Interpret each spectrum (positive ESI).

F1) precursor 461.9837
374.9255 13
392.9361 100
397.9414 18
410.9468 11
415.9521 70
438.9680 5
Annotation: Reads as inorganic or metal-containing ion. Confidence 0.80. Observed at 6.8 min.

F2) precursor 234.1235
86.0971 15 C5H12N+
149.0347 32 C7H5N2O2+ (loss of C5H11N)
173.1075 6 C11H13N2+ (loss of CH3NO2)
199.0865 16 C12H11N2O+ (loss of H2O + NH3)
217.0972 100 C12H13N2O2+ (loss of NH3)
234.1238 42 C12H16N3O2+ (precursor)
Annotation: C12H16N3O2+; most likely C12H15N3O2 as [M+H]+. No structure assigned. Confidence 0.76. Observed at 3.9 min.

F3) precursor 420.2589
89.0603 4
95.0862 5 C7H11+
97.0654 15 C6H9O+
99.0444 8 C5H7O2+
99.0811 5 C6H11O+
101.0603 8 C5H9O2+
103.0394 100 C4H7O3+
109.0650 8 C7H9O+
111.0807 7 C7H11O+
113.0603 13 C6H9O2+
115.0754 7 C6H11O2+
121.1010 5 C9H13+
123.0808 12 C8H11O+
283.8546 4
314.0316 4
319.0687 4
392.9347 13
420.2577 9 C20H38NO8+ (precursor)
Annotation: Tentative composition C20H38NO8+. Confidence 0.54. Observed at 6.8 min.
